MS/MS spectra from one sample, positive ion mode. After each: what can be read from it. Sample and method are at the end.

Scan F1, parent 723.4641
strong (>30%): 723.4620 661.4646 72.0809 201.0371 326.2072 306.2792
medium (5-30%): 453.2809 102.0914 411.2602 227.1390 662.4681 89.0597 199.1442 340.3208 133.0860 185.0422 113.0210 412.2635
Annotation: Low-mass fragments fit 133.0860 C6H13O3+, 102.0914 C5H12NO+, 89.0597 C4H9O2+, 72.0809 C4H10N+. Often a marker: 133.0860 (polyethylene glycol unit), 89.0597 (polyethylene glycol unit); isomers are possible. It comes off at 7.1 min.

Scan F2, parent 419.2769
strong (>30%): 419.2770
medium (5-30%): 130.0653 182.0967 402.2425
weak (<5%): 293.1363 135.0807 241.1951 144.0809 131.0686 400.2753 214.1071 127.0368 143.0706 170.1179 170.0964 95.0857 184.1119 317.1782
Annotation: The ion is C23H40NaO5+. This ion alone may not settle the call. It comes off at 7.1 min.

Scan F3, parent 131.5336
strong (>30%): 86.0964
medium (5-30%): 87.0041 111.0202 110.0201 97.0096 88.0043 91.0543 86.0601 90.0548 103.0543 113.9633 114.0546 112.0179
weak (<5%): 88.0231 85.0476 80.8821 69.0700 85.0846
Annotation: No confident match or formula. It comes off at 7.1 min.

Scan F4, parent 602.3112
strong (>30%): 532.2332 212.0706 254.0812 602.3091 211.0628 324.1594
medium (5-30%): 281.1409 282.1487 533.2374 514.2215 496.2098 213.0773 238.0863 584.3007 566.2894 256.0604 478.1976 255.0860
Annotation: Candidate ion formulas, none certain: C36H44NO7+ (87% of fragment height). Under C36H44NO7+: fragments: 584.3007 C36H42NO6+, 566.2894 C36H40NO5+, 532.2332 C31H34NO7+, 514.2215 C31H32NO6+, 324.1594 C20H22NO3+, 282.1487 C18H20NO2+, 256.0604 C14H10NO4+, 254.0812 C15H12NO3+, 238.0863 C15H12NO2+, 212.0706 C13H10NO2+. Precursor loses H2O to 584.3007, 2 H2O to 566.2894. It comes off at 7.2 min.

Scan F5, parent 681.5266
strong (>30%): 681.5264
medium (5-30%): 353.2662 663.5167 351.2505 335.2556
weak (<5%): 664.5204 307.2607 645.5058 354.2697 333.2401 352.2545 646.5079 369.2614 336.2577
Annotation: Precursor loses H2O to 663.5167, 2 H2O to 645.5058. It comes off at 7.2 min.

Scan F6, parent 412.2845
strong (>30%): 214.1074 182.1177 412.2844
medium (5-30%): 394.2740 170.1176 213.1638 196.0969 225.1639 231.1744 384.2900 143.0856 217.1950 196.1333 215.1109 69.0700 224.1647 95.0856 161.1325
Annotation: The ion is C26H38NO3+. It comes off at 7.2 min.
Peaks: 412.2844 precursor; 394.2740 C26H36NO2+ (H2O lost); 384.2900 C25H38NO2+ (CO lost); 231.1744 C16H23O+; 225.1639 C17H21+; 224.1647 C13H22NO2+; 217.1950 C16H25+; 213.1638 C16H21+; 196.1333 C11H18NO2+; 196.0969 C10H14NO3+; 182.1177 C10H16NO2+; 170.1176 C9H16NO2+; 161.1325 C12H17+; 143.0856 C11H11+; 95.0856 C7H11+; 69.0700 C5H9+

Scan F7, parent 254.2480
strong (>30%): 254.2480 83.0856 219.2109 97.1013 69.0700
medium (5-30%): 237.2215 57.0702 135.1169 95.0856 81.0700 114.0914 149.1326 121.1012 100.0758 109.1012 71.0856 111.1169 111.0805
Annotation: C16H32NO+; most likely C16H31NO as [M+H]+. No structure assigned. It comes off at 7.2 min.
Peaks: 254.2480 precursor; 237.2215 C16H29O+ (NH3 lost); 219.2109 C16H27+ (H2O + NH3 lost); 135.1169 C10H15+; 121.1012 C9H13+; 114.0914 C6H12NO+; 111.1169 C8H15+; 111.0805 C7H11O+; 109.1012 C8H13+; 100.0758 C5H10NO+; 97.1013 C7H13+; 95.0856 C7H11+; 83.0856 C6H11+; 81.0700 C6H9+; 71.0856 C5H11+; 69.0700 C5H9+; 57.0702 C4H9+

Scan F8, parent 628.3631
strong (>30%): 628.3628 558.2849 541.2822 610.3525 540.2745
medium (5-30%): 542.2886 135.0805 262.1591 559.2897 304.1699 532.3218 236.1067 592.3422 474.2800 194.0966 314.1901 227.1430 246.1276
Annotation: Precursor loses H2O to 610.3525, 2 H2O to 592.3422. Low-mass fragments fit 135.0805 C9H11O+. It comes off at 7.2 min.

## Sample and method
Study organism: Alternaria
MS platform: Q Exactive
Study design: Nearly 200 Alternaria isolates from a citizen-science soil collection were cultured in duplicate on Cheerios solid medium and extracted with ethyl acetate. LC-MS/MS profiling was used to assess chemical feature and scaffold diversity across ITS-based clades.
Extract: ethyl acetate
Method: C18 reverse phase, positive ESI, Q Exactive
Time: 3 weeks
Material: fungal culture extract
Title: Chemical and Genetic Fungal Diversity
